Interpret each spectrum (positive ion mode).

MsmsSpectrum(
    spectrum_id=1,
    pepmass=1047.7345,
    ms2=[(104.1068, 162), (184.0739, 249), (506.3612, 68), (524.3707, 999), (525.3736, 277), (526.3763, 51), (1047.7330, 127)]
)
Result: The ion is C52H109N2O14P2+. Much of the strong signal is not assigned to this ion. It comes off at 258 s.

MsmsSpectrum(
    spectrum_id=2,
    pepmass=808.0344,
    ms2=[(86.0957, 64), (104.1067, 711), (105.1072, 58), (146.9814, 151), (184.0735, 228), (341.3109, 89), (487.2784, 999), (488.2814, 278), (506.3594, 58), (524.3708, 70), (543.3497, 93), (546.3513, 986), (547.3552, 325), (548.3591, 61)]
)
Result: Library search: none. No formula scored well. Small ions: 104.1067 C5H14NO+, 86.0957 C5H12N+. Possible markers: 104.1067 (choline). It comes off at 259 s.

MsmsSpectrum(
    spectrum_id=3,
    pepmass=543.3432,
    ms2=[(86.0960, 51, "C5H12N+"), (104.1066, 407, "C5H14NO+"), (146.9824, 209), (341.3032, 224, "C21H41O3+"), (443.2497, 46, "C18H40N2O8P+"), (487.2785, 999, "C20H44N2O9P+ (loss of C4H8)"), (488.2811, 125)]
)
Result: A weak lead: LPS 18:0, C24H48NO9P, [M+NH4]+. Another ion of the same compound would help confirm this. It comes off at 261 s.

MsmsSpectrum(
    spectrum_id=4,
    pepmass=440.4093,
    ms2=[(102.0894, 212), (112.9985, 114), (123.1142, 107), (140.0647, 132), (169.0252, 319), (283.2629, 687, "C18H35O2+"), (284.2690, 219), (285.2691, 82), (300.2900, 100, "C18H38NO2+"), (313.2708, 244, "C19H37O3+"), (314.2756, 116), (340.3198, 999, "C21H42NO2+"), (341.3235, 323), (440.4087, 316, "C27H54NO3+ (precursor)")]
)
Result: Ion formula probably C27H54NO3+. It comes off at 263 s.

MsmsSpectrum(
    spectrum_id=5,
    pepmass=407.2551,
    ms2=[(91.0536, 79, "C7H7+"), (93.0675, 79), (98.9856, 103), (112.9996, 999, "CH6O4P+"), (128.9654, 90), (131.0095, 107, "CH8O5P+"), (139.0140, 81, "C3H8O4P+"), (149.1329, 81, "C11H17+"), (154.0661, 81), (169.0265, 968, "C4H10O5P+"), (184.0660, 103), (233.1084, 83), (331.2179, 79), (357.2298, 90)]
)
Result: C20H40O6P+; most likely C20H39O6P as [M+H]+. No structure assigned. A better scan would help confirm this. It comes off at 264 s.
Structure candidates, most likely first: CCCCCCCCCCCCCCCC(=O)OCC1COP(=O)(OC)O1 as [M+H]+ (in silico): 0.11; CCCCCCCCCCCCCCCC(=O)OCC(O)COP(=O)(O)OC as [M+H-H2O]+: 0.06; something else: 0.83

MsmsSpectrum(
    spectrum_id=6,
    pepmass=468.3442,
    ms2=[(98.9837, 94, "H4O4P+"), (155.0115, 107), (158.0388, 42), (174.1357, 42), (198.0586, 84), (216.9851, 45), (294.3141, 999, "C20H40N+"), (295.3192, 321), (312.3258, 347, "C20H42NO+"), (313.3295, 86), (392.2929, 128, "C20H43NO4P+ (loss of C3H8O2)"), (448.3109, 42), (449.2999, 46), (466.3265, 49)]
)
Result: Likely the lipid LPE O-18:0 (C23H50NO6P, [M+H]+). It comes off at 264 s.

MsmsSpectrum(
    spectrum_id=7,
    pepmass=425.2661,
    ms2=[(95.0871, 56), (109.1015, 73, "C8H13+"), (112.9996, 980, "CH6O4P+"), (131.0080, 134), (159.1195, 50), (161.1355, 50), (169.0270, 978), (187.0409, 80), (205.1204, 69, "C13H17O2+"), (213.1330, 68), (257.2513, 70), (313.2737, 999, "C19H37O3+"), (314.2744, 162), (315.2818, 78)]
)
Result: [M+H]+ of C20H41O7P; a weak lead is CCCCCCCCCCCCCCCC(=O)OCC(O)COP(=O)(O)OC or something close to it. It comes off at 266 s.
Structure candidates for C20H41O7P [M+H]+, most likely first: CCCCCCCCCCCCCCCC(=O)OCC(O)COP(=O)(O)OC: 0.58; CCCCCCCCCCCCCCCC(=O)OC(CO)COP(=O)(O)OC (in silico): 0.05; something else: 0.37

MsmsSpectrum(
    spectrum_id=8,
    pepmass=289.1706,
    ms2=[(106.0649, 107, "C7H8N+"), (182.0961, 83, "C13H12N+"), (183.1021, 100), (184.1026, 43), (197.1082, 283, "C13H13N2+ (loss of C7H8)"), (198.0719, 48), (198.1156, 999, "C13H14N2+•"), (199.1218, 192), (289.1695, 127, "C20H21N2+ (precursor)")]
)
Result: Tentatively DTPD, Cc1ccccc1Nc1ccc(Nc2ccccc2C)cc1 (C20H20N2, [M+H]+). It comes off at 272 s.
Structure candidates for C20H20N2 [M+H]+, most likely first: DTPD, Cc1ccccc1Nc1ccc(Nc2ccccc2C)cc1: 0.67; 1-N,4-N-bis(4-methylphenyl)benzene-1,4-diamine, Cc1ccc(Nc2ccc(Nc3ccc(C)cc3)cc2)cc1: 0.08; 1-N,4-N-bis(3-methylphenyl)benzene-1,4-diamine, Cc1cccc(Nc2ccc(Nc3cccc(C)c3)cc2)c1: 0.03; something else: 0.22

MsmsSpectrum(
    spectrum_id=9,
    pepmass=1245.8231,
    ms2=[(165.0912, 999, "C10H13O2+"), (166.0948, 156), (179.1061, 50, "C11H15O2+"), (341.1229, 43, "C16H21O8+"), (429.3720, 370, "C29H49O2+"), (430.3776, 112)]
)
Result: Ion formula probably C70H117O18+. Class: Prenol lipids. It comes off at 279 s.

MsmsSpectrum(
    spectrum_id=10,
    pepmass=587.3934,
    ms2=[(109.1005, 114, "C8H13+"), (131.0703, 58, "C6H11O3+"), (135.1020, 46, "C6H15O3+"), (137.0986, 51), (165.0913, 999, "C10H13O2+"), (166.0948, 154), (166.1180, 46), (205.1202, 51), (251.1425, 53, "C18H19O+"), (302.1143, 47), (373.9605, 54), (437.2036, 55), (558.0099, 143), (574.3123, 49)]
)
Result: Ion formula probably C35H55O7+. It comes off at 280 s.

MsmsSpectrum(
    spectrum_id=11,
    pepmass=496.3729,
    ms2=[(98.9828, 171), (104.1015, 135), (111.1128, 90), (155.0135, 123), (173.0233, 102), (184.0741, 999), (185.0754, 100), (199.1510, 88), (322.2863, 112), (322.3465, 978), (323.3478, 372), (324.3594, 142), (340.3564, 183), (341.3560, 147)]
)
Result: Ion formula probably C25H55NO6P+. It comes off at 317 s.

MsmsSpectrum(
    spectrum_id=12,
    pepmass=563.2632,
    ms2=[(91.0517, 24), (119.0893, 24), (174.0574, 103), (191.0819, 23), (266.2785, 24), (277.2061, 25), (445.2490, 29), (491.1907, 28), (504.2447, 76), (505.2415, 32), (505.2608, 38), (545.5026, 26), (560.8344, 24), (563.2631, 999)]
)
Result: Ion formula probably C34H35N4O4+. A better scan would help confirm this. It comes off at 322 s.

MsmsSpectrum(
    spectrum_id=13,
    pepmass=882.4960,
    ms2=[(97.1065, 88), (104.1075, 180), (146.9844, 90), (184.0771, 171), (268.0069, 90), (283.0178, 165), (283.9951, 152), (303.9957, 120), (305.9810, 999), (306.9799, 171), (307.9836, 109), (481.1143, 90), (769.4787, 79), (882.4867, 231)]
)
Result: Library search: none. No formula scored well. Small ions: 104.1075 C5H14NO+. Possible markers: 104.1075 (choline). It comes off at 343 s.

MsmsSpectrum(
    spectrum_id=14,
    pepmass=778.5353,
    ms2=[(86.0967, 63, "C5H12N+"), (135.1180, 57), (146.9825, 999, "C2H5NaO4P+"), (184.0732, 998), (185.0788, 82), (186.0813, 72), (467.2568, 78, "C25H40O6P+"), (577.5186, 356), (595.4747, 72, "C39H63O4+"), (597.4861, 142), (599.5009, 522), (719.4549, 91), (723.4907, 425), (778.5420, 83, "C42H78NNaO8P+ (precursor)")]
)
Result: Ion formula probably C42H78NNaO8P+. Class: Glycerophospholipids. It comes off at 343 s.

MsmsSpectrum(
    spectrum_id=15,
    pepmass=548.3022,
    ms2=[(105.0659, 84, "C3H9N2O2+"), (111.0457, 163), (119.0852, 999, "C9H11+"), (133.0645, 188, "C9H9O+"), (135.0761, 138), (153.0987, 102), (157.1011, 202, "C12H13+"), (184.0728, 260, "C10H8N4+•"), (189.1326, 79), (212.0039, 77), (254.2037, 88), (263.1303, 179), (264.1329, 86), (487.2704, 118)]
)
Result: Ion formula probably C34H38N5O2+. It comes off at 345 s.

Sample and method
Species: Mus musculus
Mass spectrometer: impact
Sample: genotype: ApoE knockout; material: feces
Title: ApoE-Knockout Mice Hypoxia Antibiotics
Accession: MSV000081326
